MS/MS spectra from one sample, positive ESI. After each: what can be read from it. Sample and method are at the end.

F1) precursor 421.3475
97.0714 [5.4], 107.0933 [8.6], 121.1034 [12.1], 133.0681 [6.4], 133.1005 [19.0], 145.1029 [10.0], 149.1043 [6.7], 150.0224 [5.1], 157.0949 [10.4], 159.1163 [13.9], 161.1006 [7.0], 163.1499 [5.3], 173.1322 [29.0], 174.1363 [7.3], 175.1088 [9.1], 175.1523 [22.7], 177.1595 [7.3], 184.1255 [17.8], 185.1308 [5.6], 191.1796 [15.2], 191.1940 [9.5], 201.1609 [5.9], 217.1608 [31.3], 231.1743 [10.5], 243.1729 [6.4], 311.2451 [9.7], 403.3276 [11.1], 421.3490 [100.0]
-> Composition C30H45O+; not identified further. This scan alone may not settle the call. RT = 9.6 min

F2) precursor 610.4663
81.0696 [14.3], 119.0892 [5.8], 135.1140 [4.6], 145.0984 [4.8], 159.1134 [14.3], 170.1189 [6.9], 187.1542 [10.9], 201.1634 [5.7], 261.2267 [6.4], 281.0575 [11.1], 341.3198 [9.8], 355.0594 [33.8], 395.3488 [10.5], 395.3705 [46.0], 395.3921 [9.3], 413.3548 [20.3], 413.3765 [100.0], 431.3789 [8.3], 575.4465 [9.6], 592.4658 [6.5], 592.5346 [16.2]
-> Tentative composition C35H64NO7+. RT = 9.6 min

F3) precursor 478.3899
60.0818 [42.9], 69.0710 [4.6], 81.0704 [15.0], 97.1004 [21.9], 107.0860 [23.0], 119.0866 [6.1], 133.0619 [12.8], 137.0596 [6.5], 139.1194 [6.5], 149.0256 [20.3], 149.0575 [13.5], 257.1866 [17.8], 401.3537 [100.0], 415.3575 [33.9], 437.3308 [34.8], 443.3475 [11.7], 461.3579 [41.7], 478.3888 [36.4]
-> Tentative composition C29H52NO4+. This ion alone may not settle the call. RT = 9.7 min.
Annotated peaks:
69.0710 C5H9+
81.0704 C6H9+
97.1004 C7H13+
107.0860 C8H11+
119.0866 C9H11+
137.0596 C8H9O2+
415.3575 C28H47O2+ (loss of CH5NO2)
478.3888 precursor

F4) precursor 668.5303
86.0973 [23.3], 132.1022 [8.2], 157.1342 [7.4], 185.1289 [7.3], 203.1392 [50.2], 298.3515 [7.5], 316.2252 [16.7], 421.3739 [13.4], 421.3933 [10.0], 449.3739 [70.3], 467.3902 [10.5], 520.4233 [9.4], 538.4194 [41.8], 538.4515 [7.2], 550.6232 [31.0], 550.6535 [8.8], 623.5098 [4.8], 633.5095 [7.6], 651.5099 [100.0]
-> C36H70N5O6+; most likely C36H66N4O6 as [M+NH4]+. No structure assigned. Class: Peptidomimetics. RT = 9.7 min.
Annotated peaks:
86.0973 C5H12N+
132.1022 C6H14NO2+
157.1342 C8H17N2O+
185.1289 C9H17N2O2+
203.1392 C9H19N2O3+
421.3739 C21H49N4O4+
421.3933 C25H49N4O+
538.4194 C30H56N3O5+
623.5098 C35H67N4O5+ (loss of CH3NO)
651.5099 C36H67N4O6+ (loss of NH3)

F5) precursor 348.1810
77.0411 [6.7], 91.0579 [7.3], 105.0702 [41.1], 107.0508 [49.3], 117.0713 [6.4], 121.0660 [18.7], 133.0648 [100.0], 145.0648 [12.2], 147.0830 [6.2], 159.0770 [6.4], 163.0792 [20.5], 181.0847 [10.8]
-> Tentative composition C19H26NO5+. This ion alone may not settle the call. RT = 9.7 min.
Annotated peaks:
105.0702 C8H9+
117.0713 C9H9+
121.0660 C8H9O+
133.0648 C9H9O+
145.0648 C10H9O+

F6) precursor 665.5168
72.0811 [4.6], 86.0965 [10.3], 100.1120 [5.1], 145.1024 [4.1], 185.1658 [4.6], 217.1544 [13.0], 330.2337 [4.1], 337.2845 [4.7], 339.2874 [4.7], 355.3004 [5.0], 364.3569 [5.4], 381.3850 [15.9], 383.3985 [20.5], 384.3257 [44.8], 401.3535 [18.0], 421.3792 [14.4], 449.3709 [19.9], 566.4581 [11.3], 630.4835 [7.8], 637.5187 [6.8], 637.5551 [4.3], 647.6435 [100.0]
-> By mass alone: 100.1120 C6H14N+, 86.0965 C5H12N+. No formula scored well. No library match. RT = 9.7 min

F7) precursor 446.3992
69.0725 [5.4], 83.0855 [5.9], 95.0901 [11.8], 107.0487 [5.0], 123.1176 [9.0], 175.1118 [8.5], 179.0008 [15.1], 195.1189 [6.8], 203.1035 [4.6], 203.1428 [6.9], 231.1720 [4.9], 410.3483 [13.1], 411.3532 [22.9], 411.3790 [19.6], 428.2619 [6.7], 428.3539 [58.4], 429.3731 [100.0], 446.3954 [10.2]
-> Tentative composition C29H52NO2+. RT = 9.7 min

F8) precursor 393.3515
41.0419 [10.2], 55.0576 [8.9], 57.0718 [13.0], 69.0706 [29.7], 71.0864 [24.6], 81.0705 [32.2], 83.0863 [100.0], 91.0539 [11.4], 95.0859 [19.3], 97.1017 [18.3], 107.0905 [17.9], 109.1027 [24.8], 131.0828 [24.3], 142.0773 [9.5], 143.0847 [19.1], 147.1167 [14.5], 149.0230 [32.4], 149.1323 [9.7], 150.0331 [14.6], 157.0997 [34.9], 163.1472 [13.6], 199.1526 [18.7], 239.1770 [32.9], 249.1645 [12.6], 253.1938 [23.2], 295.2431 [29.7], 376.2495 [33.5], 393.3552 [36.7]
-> Tentative composition C29H45+. RT = 9.7 min.
Chance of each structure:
C=C(C)C(CC)CCC(C)C1CCC2C3C(O)C=C4CC(O)CCC4(C)C3CCC12C as [M+H-2H2O]+ (7%)
C=C(CCC(C)C1CCC2C3C(O)C=C4CC(O)CCC4(C)C3CCC12C)C(C)CC as [M+H-2H2O]+ (4%)
C#CC1=CC2=CCC3C(CCC4(C)C(C(C)CCCC(C)C)CCC34)C2(C)CC1 as [M+H]+ (3%)
none of these (86%)
Annotated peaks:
69.0706 C5H9+
71.0864 C5H11+
81.0705 C6H9+
83.0863 C6H11+
91.0539 C7H7+
95.0859 C7H11+
97.1017 C7H13+
109.1027 C8H13+
143.0847 C11H11+
147.1167 C11H15+
149.1323 C11H17+
163.1472 C12H19+
253.1938 C19H25+
295.2431 C22H31+ (loss of C7H14)
393.3552 precursor

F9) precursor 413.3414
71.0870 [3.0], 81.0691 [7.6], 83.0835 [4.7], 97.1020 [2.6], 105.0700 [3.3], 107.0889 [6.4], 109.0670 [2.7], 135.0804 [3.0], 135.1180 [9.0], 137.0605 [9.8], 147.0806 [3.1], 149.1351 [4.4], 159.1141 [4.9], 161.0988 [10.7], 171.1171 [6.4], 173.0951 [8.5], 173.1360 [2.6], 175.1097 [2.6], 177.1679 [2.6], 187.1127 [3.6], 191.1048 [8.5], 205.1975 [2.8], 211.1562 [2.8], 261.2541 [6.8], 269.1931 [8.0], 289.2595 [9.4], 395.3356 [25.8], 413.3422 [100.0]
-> Composition C28H45O2+; not identified further. RT = 9.7 min

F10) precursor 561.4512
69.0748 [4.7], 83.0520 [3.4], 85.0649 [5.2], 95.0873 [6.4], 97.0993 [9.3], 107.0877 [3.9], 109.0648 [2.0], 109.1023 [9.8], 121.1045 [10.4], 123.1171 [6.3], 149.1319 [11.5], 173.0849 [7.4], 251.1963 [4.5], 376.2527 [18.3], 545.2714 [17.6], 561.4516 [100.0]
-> Tentative composition C35H61O5+. This scan alone may not settle the call. RT = 9.7 min

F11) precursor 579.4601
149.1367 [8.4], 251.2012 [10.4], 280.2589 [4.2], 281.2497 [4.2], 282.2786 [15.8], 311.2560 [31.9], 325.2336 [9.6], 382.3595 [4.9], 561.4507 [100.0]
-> Tentative composition C35H63O6+. RT = 9.7 min.
Annotated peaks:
251.2012 C16H27O2+
281.2497 C18H33O2+
311.2560 C19H35O3+
561.4507 C35H61O5+ (loss of H2O)

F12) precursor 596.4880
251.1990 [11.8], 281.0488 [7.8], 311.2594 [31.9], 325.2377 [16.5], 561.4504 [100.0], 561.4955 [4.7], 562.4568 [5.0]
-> Tentative composition C35H66NO6+. RT = 9.7 min.
Annotated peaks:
251.1990 C16H27O2+
311.2594 C19H35O3+
325.2377 C19H33O4+
561.4504 C35H61O5+ (loss of H2O + NH3)

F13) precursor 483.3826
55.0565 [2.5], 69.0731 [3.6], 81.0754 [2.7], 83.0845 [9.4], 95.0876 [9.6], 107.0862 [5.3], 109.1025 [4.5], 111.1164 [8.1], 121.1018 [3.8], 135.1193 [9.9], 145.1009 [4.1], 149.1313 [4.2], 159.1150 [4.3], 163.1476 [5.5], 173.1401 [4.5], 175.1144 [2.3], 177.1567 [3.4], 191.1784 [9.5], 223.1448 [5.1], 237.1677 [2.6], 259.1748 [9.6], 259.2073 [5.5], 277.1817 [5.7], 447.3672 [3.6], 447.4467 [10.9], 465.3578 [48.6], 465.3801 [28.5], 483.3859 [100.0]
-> Tentative composition C32H51O3+. RT = 9.7 min

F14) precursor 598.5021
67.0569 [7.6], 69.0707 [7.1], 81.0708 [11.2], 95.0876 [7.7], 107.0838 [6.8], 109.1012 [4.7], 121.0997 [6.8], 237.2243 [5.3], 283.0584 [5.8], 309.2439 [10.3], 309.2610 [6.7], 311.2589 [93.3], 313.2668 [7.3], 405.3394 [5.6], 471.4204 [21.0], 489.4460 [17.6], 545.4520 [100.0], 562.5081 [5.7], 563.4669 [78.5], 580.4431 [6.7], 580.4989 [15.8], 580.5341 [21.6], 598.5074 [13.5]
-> C35H68NO6+; most likely C35H64O6 as [M+NH4]+. No structure assigned. RT = 9.7 min.
Annotated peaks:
69.0707 C5H9+
81.0708 C6H9+
109.1012 C8H13+
309.2439 C19H33O3+
311.2589 C19H35O3+
471.4204 C32H55O2+
563.4669 C35H63O5+ (loss of H2O + NH3)
580.4989 C35H66NO5+ (loss of H2O)
598.5074 precursor

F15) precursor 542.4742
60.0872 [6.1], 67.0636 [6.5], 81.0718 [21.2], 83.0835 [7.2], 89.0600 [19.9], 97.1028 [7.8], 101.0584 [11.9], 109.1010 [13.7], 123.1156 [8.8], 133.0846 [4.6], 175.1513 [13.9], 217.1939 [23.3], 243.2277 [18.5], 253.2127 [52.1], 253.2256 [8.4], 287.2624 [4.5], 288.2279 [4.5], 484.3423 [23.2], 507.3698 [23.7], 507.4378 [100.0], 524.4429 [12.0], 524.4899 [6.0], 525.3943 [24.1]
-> Tentative composition C32H64NO5+. This scan alone may not settle the call. RT = 9.7 min

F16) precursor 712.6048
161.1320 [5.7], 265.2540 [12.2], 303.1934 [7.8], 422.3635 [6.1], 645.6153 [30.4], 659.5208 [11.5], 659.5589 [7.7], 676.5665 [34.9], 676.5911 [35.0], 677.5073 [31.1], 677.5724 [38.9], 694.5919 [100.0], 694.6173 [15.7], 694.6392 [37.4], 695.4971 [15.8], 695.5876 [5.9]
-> Losses from the precursor: H2O to 694.5919, H2O + NH3 to 677.5724. No formula scored well. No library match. RT = 9.7 min

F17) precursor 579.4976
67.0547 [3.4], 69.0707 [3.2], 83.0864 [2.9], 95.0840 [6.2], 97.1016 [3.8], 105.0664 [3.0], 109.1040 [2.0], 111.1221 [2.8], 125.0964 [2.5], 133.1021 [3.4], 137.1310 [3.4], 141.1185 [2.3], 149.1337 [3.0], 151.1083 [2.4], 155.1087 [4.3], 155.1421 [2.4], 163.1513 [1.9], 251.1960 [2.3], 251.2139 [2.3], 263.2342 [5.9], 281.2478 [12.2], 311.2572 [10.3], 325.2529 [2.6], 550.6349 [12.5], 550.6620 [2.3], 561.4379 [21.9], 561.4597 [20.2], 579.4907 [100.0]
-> By mass alone: 149.1337 C11H17+, 133.1021 C10H13+, 97.1016 C7H13+, 83.0864 C6H11+, 69.0707 C5H9+, 67.0547 C5H7+. No formula scored well. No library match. RT = 9.7 min

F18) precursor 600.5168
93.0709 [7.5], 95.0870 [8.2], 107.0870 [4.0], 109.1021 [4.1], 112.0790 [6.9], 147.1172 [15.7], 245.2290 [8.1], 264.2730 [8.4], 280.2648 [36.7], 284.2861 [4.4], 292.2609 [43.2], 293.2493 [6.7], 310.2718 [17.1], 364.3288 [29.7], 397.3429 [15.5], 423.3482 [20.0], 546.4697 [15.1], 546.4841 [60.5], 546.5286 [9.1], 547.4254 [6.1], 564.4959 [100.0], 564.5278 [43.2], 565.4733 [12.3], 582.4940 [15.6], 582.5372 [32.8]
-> Losses from the precursor: 2 H2O to 564.4959, 3 H2O to 546.4841. By mass alone: 147.1172 C11H15+, 95.0870 C7H11+, 93.0709 C7H9+. No formula scored well. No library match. RT = 9.7 min

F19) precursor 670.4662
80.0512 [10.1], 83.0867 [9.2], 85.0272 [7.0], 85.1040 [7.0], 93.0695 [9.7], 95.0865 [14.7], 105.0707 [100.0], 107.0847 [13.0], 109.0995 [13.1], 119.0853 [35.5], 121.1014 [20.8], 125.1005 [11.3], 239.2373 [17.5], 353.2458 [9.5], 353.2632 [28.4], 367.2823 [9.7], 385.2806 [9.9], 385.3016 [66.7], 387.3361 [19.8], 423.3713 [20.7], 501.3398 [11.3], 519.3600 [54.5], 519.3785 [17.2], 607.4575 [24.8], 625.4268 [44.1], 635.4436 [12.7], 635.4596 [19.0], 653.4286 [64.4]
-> By mass alone: 121.1014 C9H13+, 105.0707 C8H9+, 95.0865 C7H11+, 83.0867 C6H11+. No formula scored well. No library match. RT = 9.8 min

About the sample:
Source given for the study: unidentified soil organisms
Mass spectrometer: TripleTOF 5600
Method: positive mode, TripleTOF 5600
Material: soil
Study: Nitrogen deposition soil samples
